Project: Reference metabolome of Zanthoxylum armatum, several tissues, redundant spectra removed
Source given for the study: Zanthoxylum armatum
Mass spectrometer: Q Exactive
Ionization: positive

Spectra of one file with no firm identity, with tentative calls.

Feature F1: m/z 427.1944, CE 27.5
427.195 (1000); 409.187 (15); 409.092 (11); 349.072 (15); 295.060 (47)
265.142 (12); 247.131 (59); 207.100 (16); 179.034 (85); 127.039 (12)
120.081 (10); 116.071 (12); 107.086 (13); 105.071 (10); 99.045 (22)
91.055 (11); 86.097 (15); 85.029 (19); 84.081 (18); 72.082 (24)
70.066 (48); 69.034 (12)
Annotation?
Mass differences fit C6H10O5 to 265.142, C6H12O6 to 247.131. Small ions: 127.039 C6H7O3+, 120.081 C8H10N+, 116.071 C5H10NO2+, 107.086 C8H11+, 99.045 C5H7O2+, 91.055 C7H7+, 86.097 C5H12N+, 85.029 C4H5O2+, 84.081 C5H10N+. No confident formula. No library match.

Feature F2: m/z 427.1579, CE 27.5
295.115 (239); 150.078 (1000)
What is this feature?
Tentatively CC(O)C(NC(=O)N(C)c1ncnc2c1ncn2C1OC(CO)C(O)C1O)C(=O)O (C16H22N6O8, [M+H]+). Likely class: Purine nucleosides. Confidence 0.51.
Chance of each structure for C16H22N6O8 [M+H]+: 51% CC(O)C(NC(=O)N(C)c1ncnc2c1ncn2C1OC(CO)C(O)C1O)C(=O)O; 49% something else
Assigned peaks: 150.078 C6H8N5+; 295.115 C11H15N6O4+

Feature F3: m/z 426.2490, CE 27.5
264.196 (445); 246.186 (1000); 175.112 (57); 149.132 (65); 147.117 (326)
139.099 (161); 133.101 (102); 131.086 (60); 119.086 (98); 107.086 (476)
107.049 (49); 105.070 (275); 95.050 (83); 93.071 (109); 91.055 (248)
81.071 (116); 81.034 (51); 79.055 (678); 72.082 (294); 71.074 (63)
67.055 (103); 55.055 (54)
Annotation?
C22H36NO7+; most likely C22H35NO7 as [M+H]+. No structure assigned. Confidence 0.82.
Chance of each structure for C22H35NO7 [M+H]+: 21% CC=CC=CC=CCCC=CC(=O)NCC(C)(C)OC1OC(CO)C(O)C(O)C1O (in silico); 79% something else
Assigned peaks: 55.055 C4H7+; 67.055 C5H7+; 72.082 C4H10N+; 79.055 C6H7+; 81.034 C5H5O+; 81.071 C6H9+; 91.055 C7H7+; 93.071 C7H9+; 95.050 C6H7O+; 105.070 C8H9+; 107.049 C7H7O+; 107.086 C8H11+; 119.086 C9H11+; 131.086 C10H11+; 133.101 C10H13+; 147.117 C11H15+; 149.132 C11H17+; 175.112 C12H15O+; 246.186 C16H24NO+; 264.196 C16H26NO2+

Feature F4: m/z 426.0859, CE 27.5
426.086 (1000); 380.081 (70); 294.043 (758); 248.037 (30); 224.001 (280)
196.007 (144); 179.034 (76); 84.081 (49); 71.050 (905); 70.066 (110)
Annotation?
Mass differences fit C5H8O4 to 294.043. Small ions: 84.081 C5H10N+. No confident formula. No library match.

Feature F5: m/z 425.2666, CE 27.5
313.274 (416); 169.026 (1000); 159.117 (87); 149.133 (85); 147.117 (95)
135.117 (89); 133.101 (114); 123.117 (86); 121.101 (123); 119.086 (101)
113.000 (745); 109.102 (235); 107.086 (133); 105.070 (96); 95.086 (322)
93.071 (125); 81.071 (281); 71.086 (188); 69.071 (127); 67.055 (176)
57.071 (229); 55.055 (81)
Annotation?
Tentatively CCCCCCCCCCCCCCCC(=O)OCC(O)COP(=O)(O)OC or a related isomer (C20H41O7P, [M+H]+). Likely class: Glycerophospholipids. Confidence 0.64.
Chance of each structure for C20H41O7P [M+H]+: 64% CCCCCCCCCCCCCCCC(=O)OCC(O)COP(=O)(O)OC; 3% CCCCCCCCCCCCCCCC(=O)OC(CO)COP(=O)(O)OC (in silico); 33% something else
Assigned peaks: 55.055 C4H7+; 57.071 C4H9+; 67.055 C5H7+; 69.071 C5H9+; 71.086 C5H11+; 81.071 C6H9+; 93.071 C7H9+; 95.086 C7H11+; 105.070 C8H9+; 107.086 C8H11+; 109.102 C8H13+; 113.000 CH6O4P+; 119.086 C9H11+; 121.101 C9H13+; 123.117 C9H15+; 133.101 C10H13+; 135.117 C10H15+; 147.117 C11H15+; 149.133 C11H17+; 159.117 C12H15+; 169.026 C4H10O5P+; 313.274 C19H37O3+

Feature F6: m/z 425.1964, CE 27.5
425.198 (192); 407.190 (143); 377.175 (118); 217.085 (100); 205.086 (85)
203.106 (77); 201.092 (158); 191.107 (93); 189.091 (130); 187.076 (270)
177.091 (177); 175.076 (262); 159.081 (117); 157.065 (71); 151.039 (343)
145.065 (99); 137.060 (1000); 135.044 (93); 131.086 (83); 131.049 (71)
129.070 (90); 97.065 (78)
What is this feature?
C25H29O6+; most likely C25H28O6 as [M+H]+. No structure assigned. Confidence 0.84.
Chance of each structure for C25H28O6 [M+H]+: 19% COc1cc(C2OCC3C(c4ccc(C(=O)C=C(C)C)c(OC)c4)OCC23)ccc1O (in silico); 4% COc1ccc(C2OCC3C(c4ccc5c(c4)OCO5)OCC23)cc1OCC=C(C)C; 77% something else
Assigned peaks: 97.065 C6H9O+; 129.070 C10H9+; 131.049 C9H7O+; 131.086 C10H11+; 135.044 C8H7O2+; 137.060 C8H9O2+; 145.065 C10H9O+; 151.039 C8H7O3+; 157.065 C11H9O+; 159.081 C11H11O+; 175.076 C11H11O2+; 177.091 C11H13O2+; 187.076 C12H11O2+; 189.091 C12H13O2+; 191.107 C12H15O2+; 201.092 C13H13O2+; 205.086 C12H13O3+; 377.175 C24H25O4+ (loss of CH4O2); 425.198 C25H29O6+ precursor

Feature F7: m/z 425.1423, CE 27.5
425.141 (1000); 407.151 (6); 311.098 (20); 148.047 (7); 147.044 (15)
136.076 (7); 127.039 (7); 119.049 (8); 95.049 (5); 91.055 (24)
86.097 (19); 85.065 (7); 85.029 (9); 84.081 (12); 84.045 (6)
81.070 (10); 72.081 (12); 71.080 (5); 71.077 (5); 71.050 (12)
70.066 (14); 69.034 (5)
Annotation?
Small ions: 136.076 C8H10NO+, 127.039 C6H7O3+, 95.049 C6H7O+, 91.055 C7H7+, 86.097 C5H12N+, 85.065 C5H9O+, 85.029 C4H5O2+, 84.081 C5H10N+, 84.045 C4H6NO+, 81.070 C6H9+, 72.081 C4H10N+, 71.050 C4H7O+, 70.066 C4H8N+. No confident formula. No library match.

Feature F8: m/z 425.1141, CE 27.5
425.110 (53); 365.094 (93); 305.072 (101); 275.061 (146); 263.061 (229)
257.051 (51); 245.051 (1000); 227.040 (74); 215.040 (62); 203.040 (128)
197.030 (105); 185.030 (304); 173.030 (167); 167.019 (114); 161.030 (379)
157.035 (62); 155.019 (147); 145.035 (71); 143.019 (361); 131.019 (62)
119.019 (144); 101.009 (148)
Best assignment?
Mass differences fit C6H10O5 to 263.061, C6H12O6 to 245.051, C12H20O10 to 101.009. Candidate ion formulas, none certain: C20H22N2NaO5S+ (score 0.09, explains 95%). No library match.
